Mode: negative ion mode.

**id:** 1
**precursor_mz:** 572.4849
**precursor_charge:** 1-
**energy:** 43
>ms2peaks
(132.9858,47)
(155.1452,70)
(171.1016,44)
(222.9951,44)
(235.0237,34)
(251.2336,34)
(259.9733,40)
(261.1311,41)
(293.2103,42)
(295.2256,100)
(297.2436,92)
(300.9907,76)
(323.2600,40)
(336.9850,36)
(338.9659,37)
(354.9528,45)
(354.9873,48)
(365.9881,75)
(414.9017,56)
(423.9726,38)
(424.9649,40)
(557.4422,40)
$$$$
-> Tentative composition C33H66NO6-. Some main peaks are unassigned, so the spectrum may be mixed. RT 10.8 min.

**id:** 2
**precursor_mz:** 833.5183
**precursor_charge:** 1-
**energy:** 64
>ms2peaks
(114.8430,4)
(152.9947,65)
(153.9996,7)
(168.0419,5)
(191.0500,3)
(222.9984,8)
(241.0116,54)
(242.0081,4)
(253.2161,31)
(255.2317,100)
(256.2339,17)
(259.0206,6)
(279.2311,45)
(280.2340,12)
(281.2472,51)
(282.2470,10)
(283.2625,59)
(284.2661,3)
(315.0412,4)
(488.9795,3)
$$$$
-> Likely formula C43H79O13P ([M-H]-, ion C43H78O13P-). Likely class: Glycerophospholipids. This scan alone may not settle the call. RT 11.3 min.
Peaks:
- m/z 283.2625 C18H35O2-
- m/z 281.2472 C18H33O2-
- m/z 279.2311 C18H31O2-
- m/z 259.0206 C6H12O9P-
- m/z 255.2317 C16H31O2-
- m/z 253.2161 C16H29O2-
- m/z 222.9984 C6H8O7P-
- m/z 152.9947 C3H6O5P-

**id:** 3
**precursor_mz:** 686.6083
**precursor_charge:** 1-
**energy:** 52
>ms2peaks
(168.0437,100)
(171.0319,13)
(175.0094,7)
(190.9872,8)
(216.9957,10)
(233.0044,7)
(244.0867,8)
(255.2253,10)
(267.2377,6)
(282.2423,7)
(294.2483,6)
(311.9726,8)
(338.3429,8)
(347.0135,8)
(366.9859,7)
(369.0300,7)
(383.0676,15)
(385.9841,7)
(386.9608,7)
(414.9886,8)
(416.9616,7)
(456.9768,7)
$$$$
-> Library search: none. Formula candidates: C41H84NO4S- 0.08. RT 11.4 min.

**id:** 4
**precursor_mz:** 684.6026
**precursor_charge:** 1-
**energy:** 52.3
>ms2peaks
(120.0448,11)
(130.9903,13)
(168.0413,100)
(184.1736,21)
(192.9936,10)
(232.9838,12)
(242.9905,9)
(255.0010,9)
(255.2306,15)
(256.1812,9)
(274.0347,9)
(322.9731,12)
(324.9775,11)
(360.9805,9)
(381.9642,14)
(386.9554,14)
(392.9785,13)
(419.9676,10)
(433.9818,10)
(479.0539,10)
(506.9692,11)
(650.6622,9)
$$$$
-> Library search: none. Formula candidates: C42H83ClNO3- 0.25. RT 11.5 min.

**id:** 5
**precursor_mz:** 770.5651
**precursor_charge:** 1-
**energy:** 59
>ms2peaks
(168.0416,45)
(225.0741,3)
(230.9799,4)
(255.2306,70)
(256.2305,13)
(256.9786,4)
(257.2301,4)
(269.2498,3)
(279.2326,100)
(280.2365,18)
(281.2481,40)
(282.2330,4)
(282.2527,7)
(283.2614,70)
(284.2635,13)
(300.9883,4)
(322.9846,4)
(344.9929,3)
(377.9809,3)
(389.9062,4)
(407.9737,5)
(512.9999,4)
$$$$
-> Tentative composition C43H81NO8P-. Another ion of the same compound would help confirm this. RT 11.7 min.
Peaks:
- m/z 283.2614 C18H35O2-
- m/z 255.2306 C16H31O2-
- m/z 168.0416 C4H11NO4P-

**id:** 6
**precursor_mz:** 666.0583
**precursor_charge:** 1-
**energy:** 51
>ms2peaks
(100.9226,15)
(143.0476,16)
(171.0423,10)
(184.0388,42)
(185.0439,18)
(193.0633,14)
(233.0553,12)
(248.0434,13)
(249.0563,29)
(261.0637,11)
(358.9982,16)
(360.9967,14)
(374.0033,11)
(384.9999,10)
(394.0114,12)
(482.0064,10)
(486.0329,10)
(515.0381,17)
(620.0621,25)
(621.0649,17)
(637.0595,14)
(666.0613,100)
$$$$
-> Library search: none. Formula candidates: C30H21NO15P- 0.21. RT 11.9 min.

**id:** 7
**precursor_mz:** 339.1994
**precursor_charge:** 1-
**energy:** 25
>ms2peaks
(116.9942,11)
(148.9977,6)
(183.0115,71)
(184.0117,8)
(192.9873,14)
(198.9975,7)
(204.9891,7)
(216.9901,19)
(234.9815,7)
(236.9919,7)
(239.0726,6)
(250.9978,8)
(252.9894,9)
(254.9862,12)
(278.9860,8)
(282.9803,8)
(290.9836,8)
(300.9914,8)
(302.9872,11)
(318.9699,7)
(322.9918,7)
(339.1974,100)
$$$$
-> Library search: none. Formula candidates: C19H31O3S- 0.10. RT 14.0 min.

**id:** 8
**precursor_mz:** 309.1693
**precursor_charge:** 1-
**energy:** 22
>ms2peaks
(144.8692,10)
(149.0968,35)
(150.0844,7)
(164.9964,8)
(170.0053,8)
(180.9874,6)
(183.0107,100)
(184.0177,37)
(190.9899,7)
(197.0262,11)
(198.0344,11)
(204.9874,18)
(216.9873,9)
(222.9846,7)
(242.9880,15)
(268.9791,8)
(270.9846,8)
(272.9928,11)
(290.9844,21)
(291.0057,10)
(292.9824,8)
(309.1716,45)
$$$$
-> Tentative composition C17H25O5-. Some main peaks are unassigned, so the spectrum may be mixed. RT 14.0 min.

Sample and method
Organism: Homo sapiens
MS platform: Agilent 6550 QTOF
This injection: method: RPLC negative mode; clinical group: unexplained infertility; material: follicular fluid; sample source: Follicular fluid; fertility status: UI
Data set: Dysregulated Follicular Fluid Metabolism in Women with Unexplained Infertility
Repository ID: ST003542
